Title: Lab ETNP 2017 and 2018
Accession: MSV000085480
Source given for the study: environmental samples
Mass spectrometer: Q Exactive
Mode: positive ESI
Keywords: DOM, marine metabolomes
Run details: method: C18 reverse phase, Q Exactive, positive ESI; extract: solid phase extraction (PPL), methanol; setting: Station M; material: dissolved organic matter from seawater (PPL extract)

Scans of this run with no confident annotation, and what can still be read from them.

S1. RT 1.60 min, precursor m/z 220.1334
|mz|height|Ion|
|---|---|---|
|86.0965|0.016|C5H12N+ (C8H6O2 lost)|
|116.0705|0.018|C5H10NO2+ (C8H8 lost)|
|116.1073|0.031|C6H14NO+ (C7H4O lost)|
|117.0544|0.035||
|174.1281|0.017|C12H16N+ (CH2O2 lost)|
|178.0864|0.016|C10H12NO2+ (C3H6 lost)|
|188.1281|0.016||
|202.0717|0.024||
|202.1226|0.036|C13H16NO+ (H2O lost)|
|220.1332|1.000|precursor|
Result: C13H18NO2+; most likely C13H17NO2 as [M+H]+. No structure assigned. Confidence 0.84.
Possible structures for C13H17NO2 [M+H]+ (probability): 0.45 alminoprofen, C=C(C)CNc1ccc(C(C)C(=O)O)cc1; 0.16 Dihydrosecurinine, O=C1CC2=CCC3CC2(O1)C1CCCCN31; 0.39 something else

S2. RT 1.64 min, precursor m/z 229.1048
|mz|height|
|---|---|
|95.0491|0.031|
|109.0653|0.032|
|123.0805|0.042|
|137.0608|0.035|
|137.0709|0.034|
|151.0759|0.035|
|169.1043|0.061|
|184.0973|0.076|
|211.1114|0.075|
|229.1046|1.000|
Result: By mass alone: 137.0709 C7H9N2O+. No formula scored well. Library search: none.

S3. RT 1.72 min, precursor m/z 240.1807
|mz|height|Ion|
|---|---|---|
|89.0599|0.493|C4H9O2+ (C6H17NO3 lost)|
|107.0704|0.059|C4H11O3+ (*OCCOCCO)|
|133.0861|0.299||
|151.0966|0.057|C6H15O4+ (*OCCOCCOCCO)|
|177.1124|0.066|C8H17O4+ (C2H9NO lost)|
|195.1229|1.000|C8H19O5+ (C2H7N lost)|
Result: [M+NH4]+ of C10H22O5, probably 3,6,9,12-Tetraoxatetradecan-1-ol, CCOCCOCCOCCOCCO. Class: Organooxygen compounds. Confidence 0.73.
Possible structures for C10H22O5 [M+NH4]+ (probability): 0.73 3,6,9,12-Tetraoxatetradecan-1-ol, CCOCCOCCOCCOCCO; 0.27 something else

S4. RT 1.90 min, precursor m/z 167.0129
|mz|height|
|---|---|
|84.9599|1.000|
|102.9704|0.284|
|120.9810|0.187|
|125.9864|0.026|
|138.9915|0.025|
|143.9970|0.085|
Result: Reads as inorganic or metal-containing ion. Confidence 0.80.

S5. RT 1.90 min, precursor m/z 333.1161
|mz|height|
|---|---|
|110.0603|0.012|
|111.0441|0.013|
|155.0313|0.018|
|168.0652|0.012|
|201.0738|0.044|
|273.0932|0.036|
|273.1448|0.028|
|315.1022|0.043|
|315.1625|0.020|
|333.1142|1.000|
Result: Tentative composition C12H22NaO9+.

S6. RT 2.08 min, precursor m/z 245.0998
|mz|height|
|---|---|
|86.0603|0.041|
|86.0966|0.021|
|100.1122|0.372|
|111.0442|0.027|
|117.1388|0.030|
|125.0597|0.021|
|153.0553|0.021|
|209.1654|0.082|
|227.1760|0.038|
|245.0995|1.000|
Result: By mass alone: 86.0966 C5H12N+, 86.0603 C4H8NO+. No formula scored well. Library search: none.

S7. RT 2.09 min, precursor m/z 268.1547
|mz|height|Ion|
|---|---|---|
|141.0551|0.023|C7H9O3+ (C7H13NO lost)|
|194.1178|0.037|C11H16NO2+ (C3H6O2 lost)|
|201.0753|0.021||
|208.0974|0.024|C11H14NO3+ (C3H8O lost)|
|208.1340|0.026|C12H18NO2+ (C2H4O2 lost)|
|222.1499|0.024|C13H20NO2+ (CH2O2 lost)|
|236.0923|0.023||
|250.1061|0.058||
|250.1441|0.054|C14H20NO3+ (H2O lost)|
|268.1553|1.000|precursor|
Result: C14H22NO4+; most likely C14H21NO4 as [M+H]+. No structure assigned. Confidence 0.80.
Possible structures for C14H21NO4 [M+H]+ (probability): 0.46 3,5-diethoxycarbonyl-1,4-dihydrocollidine, CCOC(=O)C1=C(C)NC(C)=C(C(=O)OCC)C1C; 0.10 CCCC(=O)C1=C(O)C(C(=O)OC)C(C)(C)CC1=N; 0.06 Aspersitin, CCC(C)C(=O)C1=C(N)C(C)(O)C(=O)C(C)=C1OC; 0.38 something else

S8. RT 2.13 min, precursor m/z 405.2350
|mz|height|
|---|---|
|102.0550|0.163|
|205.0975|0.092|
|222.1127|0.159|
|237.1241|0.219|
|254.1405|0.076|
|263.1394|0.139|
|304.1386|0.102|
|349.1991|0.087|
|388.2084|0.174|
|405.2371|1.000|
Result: Mass differences fit NH3 to 388.2084. Formula candidates: C17H33N4O7+ (55% of fragment height). Top candidate: [M+H]+ of C17H32N4O7. If C17H33N4O7+: fragments: 388.2084 C17H30N3O7+, 304.1386 C13H22NO7+, 263.1394 C14H19N2O3+, 222.1127 C12H16NO3+, 205.0975 C11H13N2O2+, 102.0550 C4H8NO2+. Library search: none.

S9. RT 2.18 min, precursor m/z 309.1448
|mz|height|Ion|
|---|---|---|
|230.1183|0.035|C14H16NO2+ (CH5NO3 lost)|
|249.1234|0.043|C13H17N2O3+ (C2H4O2 lost)|
|263.1055|0.044||
|263.1393|0.038|C14H19N2O3+ (CH2O2 lost)|
|273.1226|0.034||
|277.1199|0.062||
|291.0987|0.064||
|291.1338|0.164|C15H19N2O4+ (H2O lost)|
|292.1171|0.048||
|309.1465|1.000|precursor|
Result: The ion is C15H21N2O5+. This scan alone may not settle the call. Confidence 0.98.

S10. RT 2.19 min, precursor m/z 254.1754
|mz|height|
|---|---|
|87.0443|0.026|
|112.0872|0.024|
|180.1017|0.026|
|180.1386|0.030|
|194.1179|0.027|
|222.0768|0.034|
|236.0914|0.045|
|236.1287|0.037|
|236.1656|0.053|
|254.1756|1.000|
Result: C14H24NO3+; most likely C14H23NO3 as [M+H]+. No structure assigned.

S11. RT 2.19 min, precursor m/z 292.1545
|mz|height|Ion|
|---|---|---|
|165.0185|0.032|C8H5O4+ (C8H17N lost)|
|193.0135|0.016||
|218.1190|0.018||
|225.0401|0.038||
|232.1351|0.014||
|246.1495|0.018|C15H20NO2+ (CH2O2 lost)|
|247.0973|0.013|C14H15O4+ (C2H7N lost)|
|274.1454|0.064||
|275.1394|0.015||
|292.1557|1.000|precursor|
Result: C16H22NO4+; most likely C16H21NO4 as [M+H]+. No structure assigned. Confidence 0.78.
Possible structures for C16H21NO4 [M+H]+ (probability): 0.37 4-cyano-4-(3,4-dimethoxyphenyl)-5-methylhexanoic acid, COc1ccc(C(C#N)(CCC(=O)O)C(C)C)cc1OC; 0.06 COc1ccc(NC(=O)CC2(CC(=O)O)CCCC2)cc1; 0.04 CC12CC34C5CCC[N+]3([O-])CC=CC4(O)C1CC5OC2=O; 0.53 something else

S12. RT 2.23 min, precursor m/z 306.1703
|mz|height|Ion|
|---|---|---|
|83.0734|0.015||
|96.0809|0.136|C6H10N+|
|119.0857|0.016|C9H11+ (C8H13NO4 lost)|
|191.0707|0.012|C11H11O3+ (C6H13NO lost)|
|228.1392|0.018|C15H18NO+ (C2H6O3 lost)|
|256.1346|0.023||
|274.1453|0.130||
|288.1266|0.015||
|288.1612|0.016||
|306.1710|1.000|precursor|
Result: C17H24NO4+; most likely C17H23NO4 as [M+H]+. No structure assigned. Confidence 0.77.
Possible structures for C17H23NO4 [M+H]+ (probability): 0.18 COC1CC=C2CCN3CCCC4(O)COC(=O)C=C4C23C1; 0.82 something else

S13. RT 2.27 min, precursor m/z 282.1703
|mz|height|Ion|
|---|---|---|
|204.1021|0.022|C12H14NO2+ (C3H10O2 lost)|
|208.1337|0.021|C12H18NO2+ (C3H6O2 lost)|
|215.0551|0.021||
|222.1128|0.021|C12H16NO3+ (C3H8O lost)|
|236.1287|0.020|C13H18NO3+ (C2H6O lost)|
|250.1091|0.019||
|264.0833|0.026||
|264.1205|0.061||
|264.1602|0.050|C15H22NO3+ (H2O lost)|
|282.1708|1.000|precursor|
Result: C15H24NO4+; most likely C15H23NO4 as [M+H]+. No structure assigned. Confidence 0.77.

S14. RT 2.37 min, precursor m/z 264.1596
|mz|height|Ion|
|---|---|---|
|111.0441|0.024|C6H7O2+ (C9H15NO lost)|
|112.0758|0.025|C6H10NO+ (C9H12O2 lost)|
|190.0857|0.019|C11H12NO2+ (C4H10O lost)|
|190.1230|0.075|C12H16NO+ (C3H6O2 lost)|
|204.1014|0.048|C12H14NO2+ (C3H8O lost)|
|218.1180|0.036|C13H16NO2+ (C2H6O lost)|
|232.0965|0.048||
|246.1113|0.041||
|246.1500|0.039|C15H20NO2+ (H2O lost)|
|264.1599|1.000|precursor|
Result: C15H22NO3+; most likely C15H21NO3 as [M+H]+. No structure assigned. Confidence 0.84.
Possible structures for C15H21NO3 [M+H]+ (probability): 0.16 Hydroxypethidine, CCOC(=O)C1(c2cccc(O)c2)CCN(C)CC1; 0.05 CCOC1CC2=CC(=O)OC23CC1N1CCCCC13; 0.79 something else

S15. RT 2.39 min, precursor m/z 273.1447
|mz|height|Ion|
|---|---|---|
|84.0447|0.143|C4H6NO+ (C8H15NO4 lost)|
|116.0705|0.199|C5H10NO2+ (C7H11NO3 lost)|
|142.0869|0.091|C7H12NO2+ (C5H9NO3 lost)|
|144.0658|0.297|C6H10NO3+ (C6H11NO2 lost)|
|158.0821|0.087|C7H12NO3+ (C5H9NO2 lost)|
|176.0920|1.000|C7H14NO4+ (C5H7NO lost)|
|202.0045|0.096||
|213.0739|0.110||
|213.1233|0.111|C10H17N2O3+ (C2H4O2 lost)|
|273.1468|0.534|precursor|
Result: C12H21N2O5+; most likely C12H20N2O5 as [M+H]+. No structure assigned. Class: Carboxylic acids and derivatives. Confidence 0.74.
Possible structures for C12H20N2O5 [M+H]+ (probability): 0.18 COC(=O)CCC(NC(=O)C1CCCN1)C(=O)OC (in silico); 0.82 something else

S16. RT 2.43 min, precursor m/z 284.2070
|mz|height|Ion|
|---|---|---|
|89.0599|0.724|C4H9O2+ (C8H21NO4 lost)|
|107.0704|0.020||
|127.0868|0.040||
|133.0861|0.615|C6H13O3+ (C6H17NO3 lost)|
|151.0967|0.053|C6H15O4+ (C6H15NO2 lost)|
|177.1124|0.107||
|195.1231|0.050|C8H19O5+ (C4H11NO lost)|
|211.1211|0.020||
|239.1494|1.000|C10H23O6+ (C2H7N lost)|
Result: [M+NH4]+ of C12H26O6; best candidate, uncertain: 3,6,9,12,15-Pentaoxaheptadecan-1-ol, CCOCCOCCOCCOCCOCCO. Class: Organooxygen compounds. Confidence 0.55.
Possible structures for C12H26O6 [M+NH4]+ (probability): 0.55 3,6,9,12,15-Pentaoxaheptadecan-1-ol, CCOCCOCCOCCOCCOCCO; 0.45 something else

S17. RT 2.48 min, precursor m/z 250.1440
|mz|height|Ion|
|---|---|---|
|162.0916|0.023|C10H12NO+ (C4H8O2 lost)|
|164.1071|0.018|C10H14NO+ (C4H6O2 lost)|
|176.1075|0.030|C11H14NO+ (C3H6O2 lost)|
|190.0867|0.020|C11H12NO2+ (C3H8O lost)|
|190.1226|0.023|C12H16NO+ (C2H4O2 lost)|
|218.0794|0.020||
|218.1174|0.022|C13H16NO2+ (CH4O lost)|
|232.0971|0.039||
|232.1317|0.051||
|250.1427|1.000|precursor|
Result: The ion is C14H20NO3+. Confidence 0.92.

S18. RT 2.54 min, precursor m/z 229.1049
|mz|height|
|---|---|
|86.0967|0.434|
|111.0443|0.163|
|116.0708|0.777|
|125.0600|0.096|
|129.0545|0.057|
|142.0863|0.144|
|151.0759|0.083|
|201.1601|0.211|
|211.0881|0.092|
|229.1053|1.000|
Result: By mass alone: 86.0967 C5H12N+. Commonly read as 86.0967 (leucine or isoleucine immonium), though other structures fit. No formula scored well. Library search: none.

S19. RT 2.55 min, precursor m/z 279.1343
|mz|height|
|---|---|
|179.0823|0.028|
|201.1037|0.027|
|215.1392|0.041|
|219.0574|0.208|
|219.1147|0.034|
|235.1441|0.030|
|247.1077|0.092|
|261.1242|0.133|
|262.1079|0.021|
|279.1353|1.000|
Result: Tentative composition C14H19N2O4+.

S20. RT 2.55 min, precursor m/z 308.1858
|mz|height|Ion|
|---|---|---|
|84.0810|0.338|C5H10N+|
|101.1076|0.015||
|120.0809|0.017|C8H10N+ (C9H16O4 lost)|
|129.1024|0.107||
|162.0915|0.018|C10H12NO+ (C7H14O3 lost)|
|180.1024|0.019|C10H14NO2+ (C7H12O2 lost)|
|234.1127|0.024|C13H16NO3+ (C4H10O lost)|
|290.1421|0.019||
|291.1709|0.028||
|308.1867|1.000|precursor|
Result: Tentative composition C17H26NO4+. Confidence 0.80.

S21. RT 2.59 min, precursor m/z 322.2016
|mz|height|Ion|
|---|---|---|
|122.0963|0.015|C8H12N+|
|123.1043|0.043||
|140.1069|0.013|C8H14NO+ (C10H14O3 lost)|
|192.1751|0.026|C13H22N+ (C5H6O4 lost)|
|290.1060|0.012||
|304.1208|0.014||
|304.1507|0.019||
|304.1918|0.022|C18H26NO3+ (H2O lost)|
|305.1145|0.009||
|322.2022|1.000|precursor|
Result: Tentative composition C18H28NO4+. Confidence 0.80.

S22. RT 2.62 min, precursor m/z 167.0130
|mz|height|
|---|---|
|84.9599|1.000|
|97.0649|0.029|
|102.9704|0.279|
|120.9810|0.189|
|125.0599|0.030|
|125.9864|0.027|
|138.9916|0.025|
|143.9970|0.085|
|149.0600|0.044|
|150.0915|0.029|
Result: Reads as inorganic or metal-containing ion. Confidence 0.80.

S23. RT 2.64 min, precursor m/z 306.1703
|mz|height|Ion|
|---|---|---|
|85.0285|0.023|C4H5O2+|
|87.0440|0.024|C4H7O2+|
|130.0864|0.037|C6H12NO2+ (C11H12O2 lost)|
|228.1040|0.016||
|246.1138|0.016||
|257.1021|0.044||
|274.1465|0.025||
|288.1263|0.038||
|288.1601|0.017|C17H22NO3+ (H2O lost)|
|306.1707|1.000|precursor|
Result: Tentative composition C17H24NO4+. Confidence 0.57.

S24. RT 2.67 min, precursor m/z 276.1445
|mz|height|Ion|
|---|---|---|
|86.0602|0.169|C4H8NO+ (C8H14O5 lost)|
|104.0707|0.061|C4H10NO2+ (C8H12O4 lost)|
|113.0599|0.039||
|118.0865|0.029||
|130.0865|0.118|C6H12NO2+ (C6H10O4 lost)|
|132.0657|0.040|C5H10NO3+ (C7H12O3 lost)|
|146.0814|1.000|C6H12NO3+ (C6H10O3 lost)|
|230.1186|0.029||
|241.0700|0.033||
|258.1506|0.061||
Result: The ion is C12H22NO6+. This scan alone may not settle the call. Confidence 0.94.

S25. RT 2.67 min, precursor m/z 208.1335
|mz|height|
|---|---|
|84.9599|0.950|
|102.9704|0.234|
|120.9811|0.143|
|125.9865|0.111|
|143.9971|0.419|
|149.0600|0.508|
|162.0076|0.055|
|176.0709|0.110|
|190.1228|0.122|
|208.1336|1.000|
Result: Tentative composition C12H18NO2+. May be an in-source fragment.

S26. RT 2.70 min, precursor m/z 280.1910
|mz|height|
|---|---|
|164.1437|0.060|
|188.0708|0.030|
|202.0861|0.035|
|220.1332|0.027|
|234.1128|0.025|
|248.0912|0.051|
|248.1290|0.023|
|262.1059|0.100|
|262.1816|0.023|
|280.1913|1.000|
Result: Tentative composition C16H26NO3+. This scan alone may not settle the call.

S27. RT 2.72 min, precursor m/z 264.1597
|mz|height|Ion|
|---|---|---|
|102.0913|0.023|C5H12NO+ (C10H10O2 lost)|
|156.1024|0.037|C8H14NO2+ (C7H8O lost)|
|190.1229|0.046|C12H16NO+ (C3H6O2 lost)|
|204.1013|0.037|C12H14NO2+ (C3H8O lost)|
|204.1375|0.023||
|232.0947|0.029||
|232.1549|0.031||
|246.1111|0.047||
|246.1519|0.030||
|264.1598|1.000|precursor|
Result: C15H22NO3+; most likely C15H21NO3 as [M+H]+. No structure assigned. Confidence 0.90.

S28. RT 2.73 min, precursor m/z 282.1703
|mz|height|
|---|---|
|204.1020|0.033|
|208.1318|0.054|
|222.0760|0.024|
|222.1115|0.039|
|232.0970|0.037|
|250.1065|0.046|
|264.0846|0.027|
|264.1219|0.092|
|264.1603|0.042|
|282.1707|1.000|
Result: C15H24NO4+; most likely C15H23NO4 as [M+H]+. No structure assigned.

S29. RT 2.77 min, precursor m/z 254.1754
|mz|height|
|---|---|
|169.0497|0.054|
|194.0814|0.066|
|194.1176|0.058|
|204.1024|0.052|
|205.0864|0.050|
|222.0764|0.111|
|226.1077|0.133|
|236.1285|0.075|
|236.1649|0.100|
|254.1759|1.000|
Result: Tentative composition C14H24NO3+.

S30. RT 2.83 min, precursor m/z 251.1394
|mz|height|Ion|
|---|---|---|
|88.0395|0.087|C3H6NO2+ (C10H13NO lost)|
|140.0706|0.088|C7H10NO2+ (C6H9NO lost)|
|191.1179|0.039|C11H15N2O+ (C2H4O2 lost)|
|215.0822|0.076||
|219.0809|0.037||
|219.1133|0.317|C12H15N2O2+ (CH4O lost)|
|233.0924|0.226||
|233.1290|0.128|C13H17N2O2+ (H2O lost)|
|234.1128|0.044|C13H16NO3+ (NH3 lost)|
|251.1396|1.000|precursor|
Result: Tentative composition C13H19N2O3+. Confidence 0.75.

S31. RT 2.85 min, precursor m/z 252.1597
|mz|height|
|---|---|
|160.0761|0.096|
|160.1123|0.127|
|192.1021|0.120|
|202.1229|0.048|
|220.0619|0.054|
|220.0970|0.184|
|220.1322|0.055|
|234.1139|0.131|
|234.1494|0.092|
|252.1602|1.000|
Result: C14H22NO3+; most likely C14H21NO3 as [M+H]+. No structure assigned.

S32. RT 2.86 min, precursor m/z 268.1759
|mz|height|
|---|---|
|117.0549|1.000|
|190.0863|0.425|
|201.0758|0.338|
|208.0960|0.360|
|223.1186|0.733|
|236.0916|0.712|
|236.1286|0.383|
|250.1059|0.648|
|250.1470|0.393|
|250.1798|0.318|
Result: The ion is C11H26NO6+. This scan alone may not settle the call.

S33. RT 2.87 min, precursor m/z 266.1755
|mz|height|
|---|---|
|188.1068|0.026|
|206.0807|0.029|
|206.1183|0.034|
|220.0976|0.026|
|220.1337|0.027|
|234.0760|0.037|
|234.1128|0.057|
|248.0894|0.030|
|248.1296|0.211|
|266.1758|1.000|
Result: Tentative composition C15H24NO3+.

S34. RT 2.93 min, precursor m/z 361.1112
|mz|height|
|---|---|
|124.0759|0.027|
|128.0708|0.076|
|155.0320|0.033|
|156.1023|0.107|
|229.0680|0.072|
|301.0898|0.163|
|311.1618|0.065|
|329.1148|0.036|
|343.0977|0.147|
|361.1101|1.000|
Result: Mass differences fit C2H4O2 to 301.0898, C5H8O4 to 229.0680. By mass alone: 156.1023 C8H14NO2+, 128.0708 C6H10NO2+, 124.0759 C7H10NO+. No formula scored well. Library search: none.
